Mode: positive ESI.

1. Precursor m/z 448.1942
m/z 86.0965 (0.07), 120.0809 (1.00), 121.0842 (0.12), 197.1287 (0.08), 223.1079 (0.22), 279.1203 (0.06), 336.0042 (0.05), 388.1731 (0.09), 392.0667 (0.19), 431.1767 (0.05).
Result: Fragments with one fitting formula: 120.0809 C8H10N+, 86.0965 C5H12N+. RT = 3.9 min

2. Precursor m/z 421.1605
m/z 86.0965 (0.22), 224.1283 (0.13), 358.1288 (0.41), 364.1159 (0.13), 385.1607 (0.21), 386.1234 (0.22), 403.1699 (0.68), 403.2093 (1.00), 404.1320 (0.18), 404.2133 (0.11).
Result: Best ion formula, uncertain: C20H25N2O8+. This ion alone may not settle the call. RT = 4.0 min

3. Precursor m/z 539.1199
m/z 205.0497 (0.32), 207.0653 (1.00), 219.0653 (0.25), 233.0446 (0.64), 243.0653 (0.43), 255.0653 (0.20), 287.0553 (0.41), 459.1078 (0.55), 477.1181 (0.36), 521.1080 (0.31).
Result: Candidate ion formulas, none certain: C27H23O12+, score 0.77; C28H19N4O8+, score 0.14. Assuming C27H23O12+: assigned ions: 521.1080 C27H21O11+, 477.1181 C26H21O9+, 459.1078 C26H19O8+, 287.0553 C15H11O6+, 255.0653 C15H11O4+, 243.0653 C14H11O4+, 233.0446 C12H9O5+, 219.0653 C12H11O4+, 207.0653 C11H11O4+, 205.0497 C11H9O4+. RT = 4.4 min

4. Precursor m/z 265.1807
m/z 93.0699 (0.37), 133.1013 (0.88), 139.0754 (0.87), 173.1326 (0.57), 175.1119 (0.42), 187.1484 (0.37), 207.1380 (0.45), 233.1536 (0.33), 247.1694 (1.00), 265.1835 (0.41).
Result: Best ion formula, uncertain: C16H25O3+. A better scan would help confirm this. RT = 4.4 min.
Peak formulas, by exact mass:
m/z 93.0699 C7H9+
m/z 133.1013 C10H13+
m/z 139.0754 C8H11O2+
m/z 173.1326 C13H17+ loss of C3H8O3
m/z 175.1119 C12H15O+ loss of C4H10O2
m/z 187.1484 C14H19+ loss of C2H6O3
m/z 207.1380 C13H19O2+ loss of C3H6O
m/z 233.1536 C15H21O2+ loss of CH4O
m/z 247.1694 C16H23O2+ loss of H2O

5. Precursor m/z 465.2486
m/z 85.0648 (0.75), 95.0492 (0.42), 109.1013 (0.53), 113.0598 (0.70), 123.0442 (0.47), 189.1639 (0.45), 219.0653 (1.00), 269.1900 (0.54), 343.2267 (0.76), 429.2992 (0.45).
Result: Best ion formula, uncertain: C25H37O8+. RT = 5.0 min.
Peak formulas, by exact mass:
m/z 85.0648 C5H9O+
m/z 95.0492 C6H7O+
m/z 109.1013 C8H13+
m/z 113.0598 C6H9O2+
m/z 123.0442 C7H7O2+
m/z 189.1639 C14H21+
m/z 219.0653 C12H11O4+
m/z 269.1900 C19H25O+
m/z 343.2267 C22H31O3+

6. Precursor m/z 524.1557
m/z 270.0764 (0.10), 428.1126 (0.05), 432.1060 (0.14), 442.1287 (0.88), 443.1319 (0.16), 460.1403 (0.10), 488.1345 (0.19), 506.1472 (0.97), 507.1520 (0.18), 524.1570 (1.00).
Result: Best ion formula, uncertain: C27H26NO10+. RT = 5.2 min

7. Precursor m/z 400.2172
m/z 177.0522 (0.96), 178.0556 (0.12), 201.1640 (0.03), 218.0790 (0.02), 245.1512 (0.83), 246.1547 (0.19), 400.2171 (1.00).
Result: Best ion formula, uncertain: C22H32NaO5+. The selected precursor is its M+1 isotope peak. RT = 5.6 min

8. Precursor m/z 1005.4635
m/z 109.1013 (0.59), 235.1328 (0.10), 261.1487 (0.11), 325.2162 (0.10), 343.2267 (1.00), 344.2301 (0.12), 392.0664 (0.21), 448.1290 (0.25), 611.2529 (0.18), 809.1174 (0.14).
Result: Fragments with one fitting formula: 109.1013 C8H13+. RT = 5.7 min

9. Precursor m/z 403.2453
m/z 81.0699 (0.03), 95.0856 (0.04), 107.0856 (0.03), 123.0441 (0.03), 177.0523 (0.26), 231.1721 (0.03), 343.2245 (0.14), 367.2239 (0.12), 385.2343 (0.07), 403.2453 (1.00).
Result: Best ion formula, uncertain: C22H36NaO5+. RT = 5.8 min.
Peak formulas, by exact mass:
m/z 81.0699 C6H9+
m/z 95.0856 C7H11+
m/z 107.0856 C8H11+
m/z 123.0441 C7H7O2+
m/z 177.0523 C8H10NaO3+
m/z 231.1721 C14H24NaO+
m/z 343.2245 C20H32NaO3+ loss of C2H4O2
m/z 385.2343 C22H34NaO4+ loss of H2O
m/z 403.2453 precursor

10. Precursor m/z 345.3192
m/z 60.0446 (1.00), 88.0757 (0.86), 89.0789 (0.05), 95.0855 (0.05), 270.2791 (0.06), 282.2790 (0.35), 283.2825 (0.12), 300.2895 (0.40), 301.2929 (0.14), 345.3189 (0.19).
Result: Best ion formula, uncertain: C20H42NO3+. The selected precursor is its M+1 isotope peak. RT = 6.4 min

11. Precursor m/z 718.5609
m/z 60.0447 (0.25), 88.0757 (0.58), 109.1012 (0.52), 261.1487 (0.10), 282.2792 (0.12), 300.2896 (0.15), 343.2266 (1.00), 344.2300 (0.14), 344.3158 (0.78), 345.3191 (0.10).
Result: Candidate ion formulas, none certain: C43H76NO7+, score 0.85. Top candidate: [M+H]+ of C43H75NO7. Assuming C43H76NO7+: main product ions: 344.3158 C20H42NO3+, 343.2266 C22H31O3+, 300.2896 C18H38NO2+, 282.2792 C18H36NO+, 261.1487 C16H21O3+, 109.1012 C8H13+, 88.0757 C4H10NO+, 60.0447 C2H6NO+. RT = 6.4 min

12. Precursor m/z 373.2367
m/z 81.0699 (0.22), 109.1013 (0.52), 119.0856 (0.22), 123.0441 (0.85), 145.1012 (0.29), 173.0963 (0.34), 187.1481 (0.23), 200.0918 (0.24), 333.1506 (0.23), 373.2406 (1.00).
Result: Fragments with one fitting formula: 145.1012 C11H13+, 123.0441 C7H7O2+, 119.0856 C9H11+, 109.1013 C8H13+, 81.0699 C6H9+. RT = 6.6 min

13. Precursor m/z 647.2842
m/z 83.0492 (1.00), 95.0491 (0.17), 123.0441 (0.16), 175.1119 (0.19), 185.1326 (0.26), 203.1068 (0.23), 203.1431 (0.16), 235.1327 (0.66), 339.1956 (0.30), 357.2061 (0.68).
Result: Best ion formula, uncertain: C35H44NaO10+. This ion alone may not settle the call. RT = 6.8 min.
Peak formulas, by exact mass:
m/z 83.0492 C5H7O+
m/z 95.0491 C6H7O+
m/z 123.0441 C7H7O2+
m/z 175.1119 C12H15O+
m/z 185.1326 C14H17+
m/z 203.1068 C13H15O2+
m/z 203.1431 C14H19O+
m/z 235.1327 C14H19O3+
m/z 339.1956 C22H27O3+
m/z 357.2061 C22H29O4+

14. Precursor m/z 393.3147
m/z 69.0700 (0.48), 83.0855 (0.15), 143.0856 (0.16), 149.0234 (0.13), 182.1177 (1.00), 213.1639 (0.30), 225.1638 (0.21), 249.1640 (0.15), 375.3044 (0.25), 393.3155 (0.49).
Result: Ion formula C28H41O+; adduct and structure open. Class: Steroids and steroid derivatives. RT = 7.1 min.
Peak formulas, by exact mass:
m/z 69.0700 C5H9+
m/z 83.0855 C6H11+
m/z 143.0856 C11H11+
m/z 213.1639 C16H21+
m/z 225.1638 C17H21+
m/z 249.1640 C19H21+
m/z 375.3044 C28H39+ loss of H2O
m/z 393.3155 precursor

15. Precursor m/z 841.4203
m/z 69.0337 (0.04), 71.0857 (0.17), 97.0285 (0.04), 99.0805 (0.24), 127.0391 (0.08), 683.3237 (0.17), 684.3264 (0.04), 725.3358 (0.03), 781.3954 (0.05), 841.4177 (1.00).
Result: Best ion formula, uncertain: C40H66NaO17+. RT = 7.8 min.
Peak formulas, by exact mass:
m/z 69.0337 C4H5O+
m/z 71.0857 C5H11+
m/z 97.0285 C5H5O2+
m/z 99.0805 C6H11O+
m/z 127.0391 C6H7O3+
m/z 683.3237 C32H52NaO14+
m/z 725.3358 C34H54NaO15+
m/z 841.4177 precursor

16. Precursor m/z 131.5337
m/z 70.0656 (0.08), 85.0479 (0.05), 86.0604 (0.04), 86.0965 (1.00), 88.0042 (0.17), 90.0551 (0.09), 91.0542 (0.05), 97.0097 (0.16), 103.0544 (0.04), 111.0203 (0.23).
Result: Unassigned. RT = 9.0 min

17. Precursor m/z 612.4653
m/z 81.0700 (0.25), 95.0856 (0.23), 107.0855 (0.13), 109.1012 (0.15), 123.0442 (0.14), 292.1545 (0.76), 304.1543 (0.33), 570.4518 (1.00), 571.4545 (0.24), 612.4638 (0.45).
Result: Best ion formula, uncertain: C38H62NO5+. RT = 9.7 min.
Peak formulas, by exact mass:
m/z 81.0700 C6H9+
m/z 95.0856 C7H11+
m/z 107.0855 C8H11+
m/z 109.1012 C8H13+
m/z 123.0442 C7H7O2+
m/z 292.1545 C16H22NO4+
m/z 304.1543 C17H22NO4+
m/z 570.4518 C36H60NO4+ loss of C2H2O
m/z 612.4638 precursor

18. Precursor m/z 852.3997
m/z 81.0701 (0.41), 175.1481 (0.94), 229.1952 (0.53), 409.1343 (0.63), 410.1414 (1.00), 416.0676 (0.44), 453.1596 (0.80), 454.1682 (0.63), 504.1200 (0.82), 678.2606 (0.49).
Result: Fragments with one fitting formula: 81.0701 C6H9+. RT = 10.4 min

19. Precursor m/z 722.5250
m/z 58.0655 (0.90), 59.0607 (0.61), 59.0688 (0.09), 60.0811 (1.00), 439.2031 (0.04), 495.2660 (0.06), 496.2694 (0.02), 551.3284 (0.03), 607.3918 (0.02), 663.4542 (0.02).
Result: Candidate ion formulas, none certain: C47H68N3O3+, score 0.18. Fragments with one fitting formula: 60.0811 C3H10N+, 59.0607 C2H7N2+, 58.0655 C3H8N+. RT = 11.2 min

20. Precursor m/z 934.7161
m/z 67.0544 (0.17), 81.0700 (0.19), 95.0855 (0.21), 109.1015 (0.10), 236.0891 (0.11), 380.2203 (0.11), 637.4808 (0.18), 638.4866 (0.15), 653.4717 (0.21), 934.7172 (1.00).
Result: Best ion formula, uncertain: C51H100NO13+. RT = 11.9 min.
Peak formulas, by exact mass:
m/z 67.0544 C5H7+
m/z 81.0700 C6H9+
m/z 95.0855 C7H11+
m/z 109.1015 C8H13+
m/z 380.2203 C21H32O6+•
m/z 934.7172 precursor

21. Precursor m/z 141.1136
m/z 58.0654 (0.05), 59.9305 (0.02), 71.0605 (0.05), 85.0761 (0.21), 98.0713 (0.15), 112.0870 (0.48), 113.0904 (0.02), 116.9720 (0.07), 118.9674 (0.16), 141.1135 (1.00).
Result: Likely Methenamine, C1N2CN3CN1CN(C2)C3 (C6H12N4, [M+H]+). Class: Diazinanes. RT = 12.1 min.
Chance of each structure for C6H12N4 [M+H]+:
Methenamine, C1N2CN3CN1CN(C2)C3 0.86
not listed 0.14
Peak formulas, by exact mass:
m/z 58.0654 C3H8N+ loss of C3H5N3
m/z 71.0605 C3H7N2+ loss of C3H6N2
m/z 85.0761 C4H9N2+ loss of C2H4N2
m/z 98.0713 C4H8N3+ loss of C2H5N
m/z 112.0870 C5H10N3+ loss of CH3N
m/z 141.1135 precursor

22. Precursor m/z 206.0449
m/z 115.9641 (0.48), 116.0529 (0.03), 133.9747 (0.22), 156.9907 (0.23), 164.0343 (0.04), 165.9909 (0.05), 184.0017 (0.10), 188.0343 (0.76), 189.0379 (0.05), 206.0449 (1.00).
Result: Best ion formula, uncertain: C10H8NO4+. RT = 12.1 min

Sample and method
Sample origin: Alternaria
Instrument: Q Exactive
This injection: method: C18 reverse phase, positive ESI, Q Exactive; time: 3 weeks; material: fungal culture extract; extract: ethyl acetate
Data set: Chemical and Genetic Fungal Diversity
Keywords: LCMS, ALTERNARIA
